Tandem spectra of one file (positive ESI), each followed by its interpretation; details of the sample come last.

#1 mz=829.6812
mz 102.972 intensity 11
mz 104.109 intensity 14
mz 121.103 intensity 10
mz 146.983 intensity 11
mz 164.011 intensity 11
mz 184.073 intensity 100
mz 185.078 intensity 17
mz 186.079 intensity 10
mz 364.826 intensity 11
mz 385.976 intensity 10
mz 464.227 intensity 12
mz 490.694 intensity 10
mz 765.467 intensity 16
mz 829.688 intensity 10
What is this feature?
Ion formula probably C47H94N2O7P+. Confidence 0.57. tR 443 s.

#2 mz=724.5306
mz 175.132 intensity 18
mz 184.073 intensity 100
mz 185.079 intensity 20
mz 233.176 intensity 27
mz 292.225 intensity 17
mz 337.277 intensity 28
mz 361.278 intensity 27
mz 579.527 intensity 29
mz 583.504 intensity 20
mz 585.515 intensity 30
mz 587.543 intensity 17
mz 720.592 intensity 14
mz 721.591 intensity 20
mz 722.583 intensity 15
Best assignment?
Assigned ions: 583.504 C39H67O3+, 233.176 C12H25O4+. Ion formula probably C41H75NO7P+. Confidence 0.54. tR 562 s.

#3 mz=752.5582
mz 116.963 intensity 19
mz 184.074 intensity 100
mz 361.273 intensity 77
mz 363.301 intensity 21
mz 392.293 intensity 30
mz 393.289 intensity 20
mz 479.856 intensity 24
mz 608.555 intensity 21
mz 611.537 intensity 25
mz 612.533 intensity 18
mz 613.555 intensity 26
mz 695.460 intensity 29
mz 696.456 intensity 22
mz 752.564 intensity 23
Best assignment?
Ion formula probably C43H79NO7P+. Confidence 0.61. tR 590 s.

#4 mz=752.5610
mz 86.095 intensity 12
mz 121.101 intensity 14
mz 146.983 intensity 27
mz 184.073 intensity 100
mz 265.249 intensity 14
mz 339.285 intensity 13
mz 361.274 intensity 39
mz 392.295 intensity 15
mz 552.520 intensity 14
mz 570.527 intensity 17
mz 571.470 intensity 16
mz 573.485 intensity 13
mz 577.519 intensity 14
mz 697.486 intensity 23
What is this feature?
Assigned ions: 361.274 C23H37O3+, 146.983 C4H4O4P+. Ion formula probably C43H79NO7P+. Confidence 0.57. tR 557 s.

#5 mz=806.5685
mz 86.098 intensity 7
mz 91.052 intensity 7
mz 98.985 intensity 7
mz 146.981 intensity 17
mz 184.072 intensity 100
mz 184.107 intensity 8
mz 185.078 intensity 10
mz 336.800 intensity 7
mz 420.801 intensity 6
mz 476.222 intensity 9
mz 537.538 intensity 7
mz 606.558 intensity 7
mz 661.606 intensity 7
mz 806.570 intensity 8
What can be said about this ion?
Probably PC 38:6, C46H80NO8P, as [M+H]+. Confidence 0.76. tR 452 s.

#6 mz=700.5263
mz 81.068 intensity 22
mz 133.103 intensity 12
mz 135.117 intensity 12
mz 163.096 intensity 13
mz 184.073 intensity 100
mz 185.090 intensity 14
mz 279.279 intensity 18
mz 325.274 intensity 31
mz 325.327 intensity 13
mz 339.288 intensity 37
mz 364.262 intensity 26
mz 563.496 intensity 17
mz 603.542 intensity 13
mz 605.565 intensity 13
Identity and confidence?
Ion formula probably C39H75NO7P+. Confidence 0.57. tR 572 s.

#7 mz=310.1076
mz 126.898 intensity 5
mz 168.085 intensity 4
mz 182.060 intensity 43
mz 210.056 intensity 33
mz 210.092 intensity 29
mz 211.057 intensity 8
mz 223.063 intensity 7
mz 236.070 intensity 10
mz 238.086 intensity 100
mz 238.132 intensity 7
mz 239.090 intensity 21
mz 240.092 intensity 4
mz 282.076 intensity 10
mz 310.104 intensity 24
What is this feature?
Assigned ions: 238.086 C15H12NO2+, 210.056 C13H8NO2+, 182.060 C12H8NO+. Ion formula probably C18H16NO4+. Confidence 0.58. tR 197 s.

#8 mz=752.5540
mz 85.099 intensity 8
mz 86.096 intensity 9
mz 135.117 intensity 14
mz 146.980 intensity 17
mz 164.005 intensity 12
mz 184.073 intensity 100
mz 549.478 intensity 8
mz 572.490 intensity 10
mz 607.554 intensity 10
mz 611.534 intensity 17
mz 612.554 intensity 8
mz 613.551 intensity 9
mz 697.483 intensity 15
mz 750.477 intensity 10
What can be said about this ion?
Ion formula probably C43H79NO7P+. Likely class: Glycerophospholipids. Confidence 0.75. tR 606 s.

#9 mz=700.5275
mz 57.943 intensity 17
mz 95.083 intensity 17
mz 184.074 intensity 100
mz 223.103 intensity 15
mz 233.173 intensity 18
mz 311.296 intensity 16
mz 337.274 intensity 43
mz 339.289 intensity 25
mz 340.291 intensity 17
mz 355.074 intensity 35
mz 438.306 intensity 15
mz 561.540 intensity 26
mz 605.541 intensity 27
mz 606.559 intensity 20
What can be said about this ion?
Peaks explained: 339.289 C21H39O3+, 337.274 C21H37O3+. Ion formula probably C39H75NO7P+. Confidence 0.55. tR 604 s.

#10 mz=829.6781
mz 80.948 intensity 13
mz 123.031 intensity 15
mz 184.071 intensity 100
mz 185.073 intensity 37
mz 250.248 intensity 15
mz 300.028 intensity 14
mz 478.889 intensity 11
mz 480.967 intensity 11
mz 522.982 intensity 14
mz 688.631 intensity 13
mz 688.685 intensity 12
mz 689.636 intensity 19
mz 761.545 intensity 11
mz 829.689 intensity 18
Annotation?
Ion formula probably C47H94N2O7P+. Confidence 0.57. tR 430 s.

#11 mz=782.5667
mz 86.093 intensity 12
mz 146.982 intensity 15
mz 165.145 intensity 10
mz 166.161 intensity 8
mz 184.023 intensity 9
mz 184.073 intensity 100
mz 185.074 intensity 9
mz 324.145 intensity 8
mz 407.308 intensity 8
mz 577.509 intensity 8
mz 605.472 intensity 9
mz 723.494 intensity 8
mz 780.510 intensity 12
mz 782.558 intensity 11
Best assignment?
Probably PC 36:4, C44H80NO8P, as [M+H]+. Confidence 0.90. tR 428 s.

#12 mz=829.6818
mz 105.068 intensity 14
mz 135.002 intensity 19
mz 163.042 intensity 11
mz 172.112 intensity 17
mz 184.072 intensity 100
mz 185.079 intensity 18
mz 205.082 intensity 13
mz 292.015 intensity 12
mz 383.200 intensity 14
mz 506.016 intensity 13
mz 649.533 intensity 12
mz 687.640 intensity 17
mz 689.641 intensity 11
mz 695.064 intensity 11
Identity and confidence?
Ion formula probably C47H94N2O7P+. A better scan would help confirm this. Confidence 0.72. tR 427 s.

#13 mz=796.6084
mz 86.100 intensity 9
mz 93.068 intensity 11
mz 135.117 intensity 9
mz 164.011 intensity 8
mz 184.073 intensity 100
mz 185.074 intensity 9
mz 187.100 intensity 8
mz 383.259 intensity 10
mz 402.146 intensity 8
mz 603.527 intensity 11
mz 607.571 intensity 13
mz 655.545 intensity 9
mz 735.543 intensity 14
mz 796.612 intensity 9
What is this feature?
Low-mass fragments fit 135.117 C10H15+. tR 492 s.

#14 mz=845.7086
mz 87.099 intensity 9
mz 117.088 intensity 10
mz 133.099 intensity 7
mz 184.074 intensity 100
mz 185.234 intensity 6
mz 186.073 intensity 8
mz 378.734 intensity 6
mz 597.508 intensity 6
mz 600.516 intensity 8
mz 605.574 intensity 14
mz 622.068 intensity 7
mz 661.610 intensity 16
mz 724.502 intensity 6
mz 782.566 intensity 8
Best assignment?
C48H98N2O7P+; most likely C48H94NO7P as [M+NH4]+. No structure assigned. Confidence 0.80. tR 539 s.

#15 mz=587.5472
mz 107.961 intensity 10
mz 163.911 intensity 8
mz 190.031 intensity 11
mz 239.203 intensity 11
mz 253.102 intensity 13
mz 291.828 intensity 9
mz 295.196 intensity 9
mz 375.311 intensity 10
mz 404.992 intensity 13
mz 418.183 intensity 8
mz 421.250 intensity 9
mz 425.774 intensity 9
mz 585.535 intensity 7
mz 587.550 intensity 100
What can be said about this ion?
Ion formula C36H72N2NaO2+; adduct and structure open. Another ion of the same compound would help confirm this. tR 618 s.

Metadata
Acquired on: maXis
Preparation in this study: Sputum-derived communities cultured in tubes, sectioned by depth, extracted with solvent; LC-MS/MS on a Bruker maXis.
Run type: standard
Data set: 3D WinCF Tubes
Keywords: cystic fibrosis
